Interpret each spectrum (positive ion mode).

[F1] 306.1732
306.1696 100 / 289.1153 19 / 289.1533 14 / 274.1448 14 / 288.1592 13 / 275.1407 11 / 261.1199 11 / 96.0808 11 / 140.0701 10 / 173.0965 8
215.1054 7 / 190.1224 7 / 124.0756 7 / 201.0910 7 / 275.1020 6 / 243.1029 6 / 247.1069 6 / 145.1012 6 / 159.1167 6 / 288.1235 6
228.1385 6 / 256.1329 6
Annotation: Small ions: 159.1167 C12H15+, 145.1012 C11H13+, 96.0808 C6H10N+. Formula: undetermined. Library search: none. It comes off at 223 s.

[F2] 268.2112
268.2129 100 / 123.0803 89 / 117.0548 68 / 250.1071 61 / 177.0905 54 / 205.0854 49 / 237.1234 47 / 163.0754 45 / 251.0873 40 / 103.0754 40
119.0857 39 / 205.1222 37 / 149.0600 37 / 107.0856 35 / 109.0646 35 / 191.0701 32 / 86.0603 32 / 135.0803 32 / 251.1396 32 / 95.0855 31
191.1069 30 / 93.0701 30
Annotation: Small ions: 107.0856 C8H11+, 95.0855 C7H11+, 93.0701 C7H9+. Formula: undetermined. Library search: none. It comes off at 226 s.

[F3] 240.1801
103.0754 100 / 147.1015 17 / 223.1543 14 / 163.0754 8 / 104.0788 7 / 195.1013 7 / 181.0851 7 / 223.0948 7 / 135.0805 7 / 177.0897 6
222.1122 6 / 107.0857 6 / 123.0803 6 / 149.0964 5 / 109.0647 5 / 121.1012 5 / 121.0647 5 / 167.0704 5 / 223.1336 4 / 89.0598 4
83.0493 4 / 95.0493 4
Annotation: Small ions: 107.0857 C8H11+. Formula: undetermined. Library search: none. It comes off at 228 s.

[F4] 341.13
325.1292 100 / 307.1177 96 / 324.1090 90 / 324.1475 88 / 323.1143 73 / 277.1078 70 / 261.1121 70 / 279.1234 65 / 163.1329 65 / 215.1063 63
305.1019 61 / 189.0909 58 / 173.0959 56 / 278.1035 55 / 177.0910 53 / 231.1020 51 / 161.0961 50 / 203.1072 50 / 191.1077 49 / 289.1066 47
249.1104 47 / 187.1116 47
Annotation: Probably not a sample metabolite as such: calcium adduct ion, CaC12H29O6S+. It comes off at 230 s.

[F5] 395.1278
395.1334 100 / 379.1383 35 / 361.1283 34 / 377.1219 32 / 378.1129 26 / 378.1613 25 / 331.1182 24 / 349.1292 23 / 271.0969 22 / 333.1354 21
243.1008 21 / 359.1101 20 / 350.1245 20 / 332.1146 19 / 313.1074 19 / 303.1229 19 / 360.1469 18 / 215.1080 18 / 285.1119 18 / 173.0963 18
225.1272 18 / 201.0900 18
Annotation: Likely metal adduct ion. It comes off at 238 s.

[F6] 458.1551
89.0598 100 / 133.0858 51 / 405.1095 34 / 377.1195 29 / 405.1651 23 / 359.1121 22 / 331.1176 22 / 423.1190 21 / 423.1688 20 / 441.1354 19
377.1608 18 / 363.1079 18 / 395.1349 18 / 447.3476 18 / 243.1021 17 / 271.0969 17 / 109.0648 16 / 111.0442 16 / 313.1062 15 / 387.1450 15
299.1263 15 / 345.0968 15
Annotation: Small ions: 89.0598 C4H9O2+. Commonly read as 89.0598 (polyethylene glycol unit), though other structures fit. Formula: undetermined. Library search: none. It comes off at 245 s.

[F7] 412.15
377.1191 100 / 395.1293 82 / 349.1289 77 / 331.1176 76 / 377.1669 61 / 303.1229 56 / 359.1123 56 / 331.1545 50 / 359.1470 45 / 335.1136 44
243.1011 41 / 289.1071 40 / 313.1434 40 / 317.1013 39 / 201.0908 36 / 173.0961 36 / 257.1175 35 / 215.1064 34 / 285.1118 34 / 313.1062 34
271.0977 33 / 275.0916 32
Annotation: Formula: undetermined. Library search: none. It comes off at 268 s.

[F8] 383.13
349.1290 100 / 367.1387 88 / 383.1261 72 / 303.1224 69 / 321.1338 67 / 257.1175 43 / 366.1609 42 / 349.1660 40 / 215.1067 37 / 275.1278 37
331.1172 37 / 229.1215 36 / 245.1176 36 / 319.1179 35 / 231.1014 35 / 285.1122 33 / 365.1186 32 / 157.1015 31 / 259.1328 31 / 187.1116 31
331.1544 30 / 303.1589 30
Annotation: Likely metal adduct ion. It comes off at 273 s.

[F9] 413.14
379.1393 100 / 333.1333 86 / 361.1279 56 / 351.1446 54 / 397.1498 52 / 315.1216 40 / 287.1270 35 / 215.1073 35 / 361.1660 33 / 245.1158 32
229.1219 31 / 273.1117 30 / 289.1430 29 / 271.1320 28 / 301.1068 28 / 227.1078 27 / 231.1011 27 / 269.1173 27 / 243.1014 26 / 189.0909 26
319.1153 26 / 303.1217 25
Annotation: Formula: undetermined. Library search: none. It comes off at 285 s.

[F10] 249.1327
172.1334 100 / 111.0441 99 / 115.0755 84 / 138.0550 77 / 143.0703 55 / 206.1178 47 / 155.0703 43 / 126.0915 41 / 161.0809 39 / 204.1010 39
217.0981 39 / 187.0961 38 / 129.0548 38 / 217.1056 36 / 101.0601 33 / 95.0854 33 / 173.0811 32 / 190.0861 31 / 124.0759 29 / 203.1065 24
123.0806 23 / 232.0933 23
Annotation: Small ions: 95.0854 C7H11+. Formula: undetermined. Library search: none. It comes off at 293 s.

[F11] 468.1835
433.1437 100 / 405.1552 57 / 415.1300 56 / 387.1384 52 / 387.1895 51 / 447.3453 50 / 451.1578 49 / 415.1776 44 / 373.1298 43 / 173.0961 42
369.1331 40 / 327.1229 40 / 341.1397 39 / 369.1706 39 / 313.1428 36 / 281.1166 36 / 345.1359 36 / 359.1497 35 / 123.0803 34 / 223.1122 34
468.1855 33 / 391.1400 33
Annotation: Likely metal adduct ion. It comes off at 303 s.

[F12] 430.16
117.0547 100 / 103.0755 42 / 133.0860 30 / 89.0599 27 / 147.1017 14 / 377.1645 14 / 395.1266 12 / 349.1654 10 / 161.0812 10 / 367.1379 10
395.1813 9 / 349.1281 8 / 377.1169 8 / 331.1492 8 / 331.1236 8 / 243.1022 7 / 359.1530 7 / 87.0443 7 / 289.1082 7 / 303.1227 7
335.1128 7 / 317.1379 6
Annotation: Small ions: 117.0547 C5H9O3+, 89.0599 C4H9O2+, 87.0443 C4H7O2+. Commonly read as 89.0599 (polyethylene glycol unit), though other structures fit. Formula: undetermined. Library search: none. It comes off at 304 s.

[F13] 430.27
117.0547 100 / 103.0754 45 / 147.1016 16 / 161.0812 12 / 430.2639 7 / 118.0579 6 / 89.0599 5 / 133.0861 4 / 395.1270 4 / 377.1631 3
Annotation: Small ions: 117.0547 C5H9O3+. Formula: undetermined. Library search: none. It comes off at 307 s.

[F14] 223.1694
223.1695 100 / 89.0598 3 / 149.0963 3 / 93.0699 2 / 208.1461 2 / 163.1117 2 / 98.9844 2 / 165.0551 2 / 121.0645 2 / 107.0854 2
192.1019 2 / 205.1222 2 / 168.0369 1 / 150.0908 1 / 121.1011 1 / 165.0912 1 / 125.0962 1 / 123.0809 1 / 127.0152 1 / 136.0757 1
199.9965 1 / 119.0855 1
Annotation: Small ions: 121.1011 C9H13+, 119.0855 C9H11+, 107.0854 C8H11+, 93.0699 C7H9+, 89.0598 C4H9O2+. Commonly read as 89.0598 (polyethylene glycol unit), though other structures fit. Formula: undetermined. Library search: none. It comes off at 322 s.

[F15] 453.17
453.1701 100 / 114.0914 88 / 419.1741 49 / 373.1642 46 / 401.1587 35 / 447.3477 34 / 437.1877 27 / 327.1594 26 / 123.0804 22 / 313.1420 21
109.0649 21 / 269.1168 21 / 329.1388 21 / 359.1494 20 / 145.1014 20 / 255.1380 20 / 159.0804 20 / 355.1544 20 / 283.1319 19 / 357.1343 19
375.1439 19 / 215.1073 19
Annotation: Small ions: 145.1014 C11H13+. Formula: undetermined. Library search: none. It comes off at 339 s.

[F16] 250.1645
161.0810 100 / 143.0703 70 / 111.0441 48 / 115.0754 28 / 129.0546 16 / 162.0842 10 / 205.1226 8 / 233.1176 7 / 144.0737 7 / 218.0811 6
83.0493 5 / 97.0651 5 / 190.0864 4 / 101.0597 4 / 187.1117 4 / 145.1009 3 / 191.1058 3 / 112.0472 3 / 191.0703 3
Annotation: Formula: undetermined. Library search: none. It comes off at 344 s.

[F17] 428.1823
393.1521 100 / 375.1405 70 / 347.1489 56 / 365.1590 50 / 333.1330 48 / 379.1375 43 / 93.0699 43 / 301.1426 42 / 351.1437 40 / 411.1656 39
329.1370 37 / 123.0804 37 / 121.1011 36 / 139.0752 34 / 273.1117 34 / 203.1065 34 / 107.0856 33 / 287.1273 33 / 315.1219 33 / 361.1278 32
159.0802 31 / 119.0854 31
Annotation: Small ions: 121.1011 C9H13+, 119.0854 C9H11+, 107.0856 C8H11+, 93.0699 C7H9+. Formula: undetermined. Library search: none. It comes off at 362 s.

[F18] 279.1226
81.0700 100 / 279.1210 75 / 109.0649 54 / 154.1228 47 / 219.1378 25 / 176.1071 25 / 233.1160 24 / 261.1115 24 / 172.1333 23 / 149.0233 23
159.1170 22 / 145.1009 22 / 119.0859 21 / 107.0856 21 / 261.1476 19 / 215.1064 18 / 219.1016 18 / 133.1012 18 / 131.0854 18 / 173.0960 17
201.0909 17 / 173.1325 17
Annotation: Small ions: 173.1325 C13H17+, 159.1170 C12H15+, 145.1009 C11H13+, 133.1012 C10H13+, 131.0854 C10H11+, 119.0859 C9H11+, 107.0856 C8H11+, 81.0700 C6H9+. Formula: undetermined. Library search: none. It comes off at 363 s.

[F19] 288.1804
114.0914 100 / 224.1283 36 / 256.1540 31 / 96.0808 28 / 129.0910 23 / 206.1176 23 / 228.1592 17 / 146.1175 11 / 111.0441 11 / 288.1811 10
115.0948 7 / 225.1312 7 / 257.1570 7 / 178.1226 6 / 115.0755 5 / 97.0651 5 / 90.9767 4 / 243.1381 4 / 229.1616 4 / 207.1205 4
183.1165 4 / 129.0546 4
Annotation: Small ions: 96.0808 C6H10N+. Formula: undetermined. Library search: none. It comes off at 371 s.

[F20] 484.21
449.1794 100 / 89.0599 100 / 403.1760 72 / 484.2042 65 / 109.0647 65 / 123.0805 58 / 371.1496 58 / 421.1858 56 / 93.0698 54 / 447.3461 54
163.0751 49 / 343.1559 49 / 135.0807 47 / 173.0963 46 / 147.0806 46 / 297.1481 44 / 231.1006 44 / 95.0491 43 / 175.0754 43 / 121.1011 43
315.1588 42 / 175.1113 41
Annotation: Small ions: 121.1011 C9H13+, 93.0698 C7H9+, 89.0599 C4H9O2+. Commonly read as 89.0599 (polyethylene glycol unit), though other structures fit. Formula: undetermined. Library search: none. It comes off at 371 s.

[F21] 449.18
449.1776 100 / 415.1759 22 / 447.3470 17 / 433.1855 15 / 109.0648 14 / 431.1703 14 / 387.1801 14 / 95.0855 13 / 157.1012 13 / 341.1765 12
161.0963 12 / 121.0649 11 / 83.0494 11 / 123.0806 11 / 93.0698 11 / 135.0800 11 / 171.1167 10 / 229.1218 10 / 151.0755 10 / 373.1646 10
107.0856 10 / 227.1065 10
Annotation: Small ions: 171.1167 C13H15+, 157.1012 C12H13+, 107.0856 C8H11+, 95.0855 C7H11+, 93.0698 C7H9+. Formula: undetermined. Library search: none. It comes off at 378 s.

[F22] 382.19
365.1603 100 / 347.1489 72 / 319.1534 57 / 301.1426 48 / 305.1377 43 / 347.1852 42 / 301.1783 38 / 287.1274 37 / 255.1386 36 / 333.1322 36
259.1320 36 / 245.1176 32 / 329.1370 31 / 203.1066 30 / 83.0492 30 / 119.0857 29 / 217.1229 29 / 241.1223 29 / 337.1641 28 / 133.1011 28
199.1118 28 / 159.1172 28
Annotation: Probably not a sample metabolite as such: calcium adduct ion, CaC18H32NO5+. It comes off at 395 s.

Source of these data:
Source given for the study: environmental samples
Acquired on: Q Exactive
Preparation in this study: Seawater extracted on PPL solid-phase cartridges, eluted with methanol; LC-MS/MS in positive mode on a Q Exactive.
Method: positive mode
Extract: PPL solid-phase extraction
Material: seawater dissolved organic matter
Dataset: Marine DOM Hawaii K-Bay Survey
